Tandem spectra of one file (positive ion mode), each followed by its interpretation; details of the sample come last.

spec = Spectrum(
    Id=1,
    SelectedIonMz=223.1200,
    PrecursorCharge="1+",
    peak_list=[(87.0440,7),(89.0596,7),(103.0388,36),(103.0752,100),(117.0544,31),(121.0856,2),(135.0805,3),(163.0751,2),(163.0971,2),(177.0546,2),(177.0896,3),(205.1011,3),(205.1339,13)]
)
By mass alone: 103.0752 C5H11O2+, 89.0596 C4H9O2+, 87.0440 C4H7O2+. Retention time: 158 s.

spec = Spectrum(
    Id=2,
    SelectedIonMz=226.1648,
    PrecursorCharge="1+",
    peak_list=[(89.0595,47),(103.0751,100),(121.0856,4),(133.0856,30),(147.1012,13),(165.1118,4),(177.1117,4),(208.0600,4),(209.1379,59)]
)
Likely COCCOCCOCCOCCO (C9H20O5, [M+NH4]+). Likely class: Organooxygen compounds. Estimated probability 0.81. Retention time: 162 s.
Annotated peaks: 89.0595 C4H9O2+; 103.0751 C5H11O2+ (*CCOCCOC); 147.1012 C7H15O3+ (*CCOCCOCCOC); 165.1118 C7H17O4+; 209.1379 C9H21O5+
Chance of each structure for C9H20O5 [M+NH4]+: COCCOCCOCCOCCO, p=81%; none of these, p=19%

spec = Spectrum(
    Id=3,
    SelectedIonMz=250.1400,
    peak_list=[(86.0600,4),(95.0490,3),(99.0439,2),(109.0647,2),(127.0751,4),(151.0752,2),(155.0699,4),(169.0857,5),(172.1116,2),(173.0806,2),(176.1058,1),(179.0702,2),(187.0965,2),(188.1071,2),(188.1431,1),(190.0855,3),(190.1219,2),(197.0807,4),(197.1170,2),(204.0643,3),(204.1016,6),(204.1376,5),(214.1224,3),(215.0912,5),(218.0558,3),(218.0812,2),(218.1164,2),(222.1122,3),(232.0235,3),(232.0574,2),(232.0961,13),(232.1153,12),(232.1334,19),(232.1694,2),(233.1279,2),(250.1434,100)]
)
By mass alone: 173.0806 C8H13O4+, 169.0857 C9H13O3+, 155.0699 C8H11O3+, 127.0751 C7H11O2+, 109.0647 C7H9O+, 99.0439 C5H7O2+, 95.0490 C6H7O+, 86.0600 C4H8NO+. Retention time: 163 s.

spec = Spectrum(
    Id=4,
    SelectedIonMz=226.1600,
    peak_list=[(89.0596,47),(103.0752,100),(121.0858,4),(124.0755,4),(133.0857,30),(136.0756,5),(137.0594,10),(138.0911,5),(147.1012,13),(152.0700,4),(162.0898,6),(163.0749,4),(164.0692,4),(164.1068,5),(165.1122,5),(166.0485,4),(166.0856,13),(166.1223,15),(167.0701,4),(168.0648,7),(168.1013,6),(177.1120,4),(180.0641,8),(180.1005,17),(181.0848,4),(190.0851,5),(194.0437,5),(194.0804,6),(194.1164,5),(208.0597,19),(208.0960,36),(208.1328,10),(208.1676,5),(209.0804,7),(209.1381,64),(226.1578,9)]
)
No confident match or formula. Retention time: 168 s.

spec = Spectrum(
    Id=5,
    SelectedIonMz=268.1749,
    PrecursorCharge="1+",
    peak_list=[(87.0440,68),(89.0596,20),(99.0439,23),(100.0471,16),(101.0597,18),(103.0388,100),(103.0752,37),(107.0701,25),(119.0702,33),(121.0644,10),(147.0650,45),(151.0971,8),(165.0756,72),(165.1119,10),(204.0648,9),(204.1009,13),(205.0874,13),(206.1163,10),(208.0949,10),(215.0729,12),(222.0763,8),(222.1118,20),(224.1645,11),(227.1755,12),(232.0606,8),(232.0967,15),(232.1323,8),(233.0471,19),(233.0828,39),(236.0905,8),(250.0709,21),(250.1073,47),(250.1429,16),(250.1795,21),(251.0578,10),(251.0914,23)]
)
Ion formula probably C11H26NO6+. This spectrum alone may not be enough to confirm it. Estimated probability 0.56. Retention time: 171 s.
Annotated peaks: 87.0440 C4H7O2+; 89.0596 C4H9O2+; 99.0439 C5H7O2+; 101.0597 C5H9O2+; 103.0388 C4H7O3+; 103.0752 C5H11O2+; 107.0701 C4H11O3+; 119.0702 C5H11O3+; 121.0644 C8H9O+; 147.0650 C6H11O4+; 151.0971 C6H15O4+; 165.0756 C6H13O5+; 165.1119 C7H17O4+

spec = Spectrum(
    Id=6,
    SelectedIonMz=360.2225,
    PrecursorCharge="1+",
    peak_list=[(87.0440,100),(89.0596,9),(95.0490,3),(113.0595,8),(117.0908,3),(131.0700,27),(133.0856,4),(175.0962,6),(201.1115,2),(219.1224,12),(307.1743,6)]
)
Ion formula probably C14H34NO9+. Another ion of the same compound would help confirm this. Estimated probability 0.88. Retention time: 176 s.
Annotated peaks: 87.0440 C4H7O2+; 89.0596 C4H9O2+; 113.0595 C6H9O2+; 131.0700 C6H11O3+; 175.0962 C8H15O4+; 307.1743 C14H27O7+

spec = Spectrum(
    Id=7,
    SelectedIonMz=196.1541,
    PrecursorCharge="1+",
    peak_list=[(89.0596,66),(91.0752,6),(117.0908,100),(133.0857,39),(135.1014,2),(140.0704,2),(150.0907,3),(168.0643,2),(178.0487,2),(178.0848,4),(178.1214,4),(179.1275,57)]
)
Likely 2-[2-(2-Ethoxyethoxy)ethoxy]ethanol, CCOCCOCCOCCO (C8H18O4, [M+NH4]+). Likely class: Organooxygen compounds. Estimated probability 0.73. Retention time: 177 s.
Annotated peaks: 89.0596 C4H9O2+; 91.0752 C4H11O2+; 117.0908 C6H13O2+ (*CCOCCOCC); 179.1275 C8H19O4+
Chance of each structure for C8H18O4 [M+NH4]+: 2-[2-(2-Ethoxyethoxy)ethoxy]ethanol, CCOCCOCCOCCO, p=73%; none of these, p=27%

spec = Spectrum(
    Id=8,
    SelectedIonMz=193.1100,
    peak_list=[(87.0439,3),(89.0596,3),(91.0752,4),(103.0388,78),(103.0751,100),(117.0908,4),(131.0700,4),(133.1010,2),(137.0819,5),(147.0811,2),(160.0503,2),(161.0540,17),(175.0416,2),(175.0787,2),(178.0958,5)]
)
Unassigned. Retention time: 179 s.

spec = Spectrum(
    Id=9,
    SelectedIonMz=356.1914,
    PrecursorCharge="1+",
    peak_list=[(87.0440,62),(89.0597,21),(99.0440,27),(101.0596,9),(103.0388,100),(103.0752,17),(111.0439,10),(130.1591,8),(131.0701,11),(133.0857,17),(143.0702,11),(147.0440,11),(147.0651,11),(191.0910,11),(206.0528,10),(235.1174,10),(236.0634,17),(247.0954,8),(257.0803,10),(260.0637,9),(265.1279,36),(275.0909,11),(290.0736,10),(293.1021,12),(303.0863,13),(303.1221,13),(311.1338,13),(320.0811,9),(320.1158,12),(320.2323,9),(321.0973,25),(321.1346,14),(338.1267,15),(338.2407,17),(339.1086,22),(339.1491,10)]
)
Ion C14H30NO9+, likely [M+NH4]+ of C14H26O9; structure open. Estimated probability 0.76. Retention time: 179 s.
Annotated peaks: 87.0440 C4H7O2+; 89.0597 C4H9O2+; 99.0440 C5H7O2+; 101.0596 C5H9O2+; 103.0388 C4H7O3+; 103.0752 C5H11O2+; 111.0439 C6H7O2+; 131.0701 C6H11O3+; 143.0702 C7H11O3+; 147.0440 C9H7O2+; 147.0651 C6H11O4+; 191.0910 C8H15O5+; 235.1174 C10H19O6+; 265.1279 C11H21O7+; 311.1338 C12H23O9+
Chance of each structure for C14H26O9 [M+NH4]+: CCOC(=O)COCCOCCOCCOCCOCC(=O)O, p=21%; none of these, p=79%

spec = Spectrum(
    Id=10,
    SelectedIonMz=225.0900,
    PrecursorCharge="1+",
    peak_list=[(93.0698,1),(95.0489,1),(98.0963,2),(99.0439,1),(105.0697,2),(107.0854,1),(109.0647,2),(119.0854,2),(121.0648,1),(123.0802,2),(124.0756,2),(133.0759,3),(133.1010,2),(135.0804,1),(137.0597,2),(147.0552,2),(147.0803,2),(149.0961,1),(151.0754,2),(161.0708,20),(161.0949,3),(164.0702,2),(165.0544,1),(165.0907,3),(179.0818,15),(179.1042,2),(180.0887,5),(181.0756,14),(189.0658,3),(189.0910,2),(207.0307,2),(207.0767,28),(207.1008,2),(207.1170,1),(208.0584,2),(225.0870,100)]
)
By mass alone: 151.0754 C9H11O2+, 137.0597 C8H9O2+, 133.0759 C8H9N2+, 123.0802 C8H11O+, 119.0854 C9H11+, 109.0647 C7H9O+, 105.0697 C8H9+, 99.0439 C5H7O2+, 98.0963 C6H12N+, 95.0489 C6H7O+. Retention time: 180 s.

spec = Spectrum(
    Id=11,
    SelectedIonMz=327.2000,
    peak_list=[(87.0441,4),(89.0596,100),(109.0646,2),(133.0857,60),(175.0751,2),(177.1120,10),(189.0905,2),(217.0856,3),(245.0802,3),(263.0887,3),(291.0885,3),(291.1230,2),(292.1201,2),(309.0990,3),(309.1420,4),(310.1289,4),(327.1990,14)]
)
[M+H]+ of C14H30O8; a weak lead is heptaethylene glycol, OCCOCCOCCOCCOCCOCCOCCO or something close to it. Estimated probability 0.70. Retention time: 181 s.
Annotated peaks: 87.0441 C4H7O2+; 89.0596 C4H9O2+; 177.1120 C8H17O4+; 327.1990 C14H31O8+ (precursor)
Chance of each structure for C14H30O8 [M+H]+: heptaethylene glycol, OCCOCCOCCOCCOCCOCCOCCO, p=14%; none of these, p=86%

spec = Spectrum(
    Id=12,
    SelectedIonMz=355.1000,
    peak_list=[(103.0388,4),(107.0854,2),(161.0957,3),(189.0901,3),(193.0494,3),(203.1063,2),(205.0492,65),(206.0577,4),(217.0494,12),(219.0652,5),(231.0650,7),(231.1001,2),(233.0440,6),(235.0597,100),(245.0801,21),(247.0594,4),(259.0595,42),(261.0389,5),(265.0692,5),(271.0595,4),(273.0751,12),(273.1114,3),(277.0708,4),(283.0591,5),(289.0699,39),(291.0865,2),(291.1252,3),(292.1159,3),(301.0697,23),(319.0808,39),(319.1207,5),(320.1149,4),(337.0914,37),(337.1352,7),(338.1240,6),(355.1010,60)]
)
[M+H]+ of C16H18O9; best candidate, uncertain: Biflorin, Cc1cc(=O)c2c(O)c(C3OC(CO)C(O)C(O)C3O)c(O)cc2o1. Likely class: Organooxygen compounds. Estimated probability 0.58. Retention time: 181 s.
Annotated peaks: 103.0388 C4H7O3+; 205.0492 C11H9O4+; 217.0494 C12H9O4+; 219.0652 C12H11O4+; 231.0650 C13H11O4+; 233.0440 C12H9O5+; 235.0597 C12H11O5+; 245.0801 C14H13O4+; 247.0594 C13H11O5+; 259.0595 C14H11O5+; 261.0389 C13H9O6+; 265.0692 C13H13O6+; 271.0595 C15H11O5+; 273.0751 C15H13O5+; 283.0591 C16H11O5+; 289.0699 C15H13O6+; 301.0697 C16H13O6+; 319.0808 C16H15O7+; 337.0914 C16H17O8+; 355.1010 C16H19O9+ (precursor)
Chance of each structure for C16H18O9 [M+H]+: Biflorin, Cc1cc(=O)c2c(O)c(C3OC(CO)C(O)C(O)C3O)c(O)cc2o1, p=58%; Isobiflorin, Cc1cc(=O)c2c(O)cc(O)c(C3OC(CO)C(O)C(O)C3O)c2o1, p=5%; none of these, p=37%

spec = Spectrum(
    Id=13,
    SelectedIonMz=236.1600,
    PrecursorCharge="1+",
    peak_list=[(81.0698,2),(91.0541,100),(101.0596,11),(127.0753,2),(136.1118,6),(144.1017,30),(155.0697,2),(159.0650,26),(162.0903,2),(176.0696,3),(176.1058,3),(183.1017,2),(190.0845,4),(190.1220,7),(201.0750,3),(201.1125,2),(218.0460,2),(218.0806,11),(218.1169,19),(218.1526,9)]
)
Candidate ion formulas, none certain: C9H22N3O4+ (38% of fragment height). The first would be C9H21N3O4 as [M+H]+. Assuming C9H22N3O4+: fragment formulas: 144.1017 C7H14NO2+, 101.0596 C5H9O2+, 91.0541 C7H7+. Retention time: 183 s.

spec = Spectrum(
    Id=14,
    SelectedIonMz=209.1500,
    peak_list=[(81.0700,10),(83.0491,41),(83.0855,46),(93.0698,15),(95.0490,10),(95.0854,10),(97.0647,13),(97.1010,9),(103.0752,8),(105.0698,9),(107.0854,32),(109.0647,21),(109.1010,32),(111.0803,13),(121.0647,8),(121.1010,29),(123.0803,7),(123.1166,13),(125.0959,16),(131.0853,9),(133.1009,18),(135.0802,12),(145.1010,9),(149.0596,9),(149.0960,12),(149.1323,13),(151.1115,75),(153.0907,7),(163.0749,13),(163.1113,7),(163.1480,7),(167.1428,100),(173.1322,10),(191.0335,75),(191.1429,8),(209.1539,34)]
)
By mass alone: 163.1113 C11H15O+, 135.0802 C9H11O+, 103.0752 C5H11O2+, 97.1010 C7H13+, 83.0855 C6H11+. Retention time: 184 s.

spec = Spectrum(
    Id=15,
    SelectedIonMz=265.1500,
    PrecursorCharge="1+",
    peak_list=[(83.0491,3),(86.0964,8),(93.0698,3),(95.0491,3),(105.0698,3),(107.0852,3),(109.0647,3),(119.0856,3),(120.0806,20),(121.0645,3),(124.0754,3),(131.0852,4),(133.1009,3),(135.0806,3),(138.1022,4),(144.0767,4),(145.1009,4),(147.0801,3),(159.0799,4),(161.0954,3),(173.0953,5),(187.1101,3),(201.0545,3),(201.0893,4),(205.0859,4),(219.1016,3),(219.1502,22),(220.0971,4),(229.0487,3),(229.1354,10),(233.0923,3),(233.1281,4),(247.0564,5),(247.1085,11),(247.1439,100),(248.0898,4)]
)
By mass alone: 86.0964 C5H12N+. Retention time: 185 s.

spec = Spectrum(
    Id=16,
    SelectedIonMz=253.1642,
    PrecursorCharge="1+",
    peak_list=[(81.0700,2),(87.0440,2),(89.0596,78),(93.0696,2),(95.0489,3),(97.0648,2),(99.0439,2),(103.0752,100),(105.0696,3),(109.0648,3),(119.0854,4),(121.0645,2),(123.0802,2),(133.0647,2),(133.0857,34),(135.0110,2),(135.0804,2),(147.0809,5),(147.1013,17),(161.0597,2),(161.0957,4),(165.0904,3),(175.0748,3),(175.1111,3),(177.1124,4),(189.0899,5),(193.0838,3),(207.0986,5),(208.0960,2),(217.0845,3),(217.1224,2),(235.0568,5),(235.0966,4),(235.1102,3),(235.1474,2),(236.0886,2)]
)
Likely 2,5,8,11,14-Pentaoxahexadecan-16-ol, COCCOCCOCCOCCOCCO (C11H24O6, [M+H]+). Likely class: Organooxygen compounds. Estimated probability 0.81. Retention time: 186 s.
Annotated peaks: 89.0596 C4H9O2+; 103.0752 C5H11O2+ (*CCOCCOC); 147.1013 C7H15O3+ (*CCOCCOCCOC)
Chance of each structure for C11H24O6 [M+H]+: 2,5,8,11,14-Pentaoxahexadecan-16-ol, COCCOCCOCCOCCOCCO, p=81%; none of these, p=19%
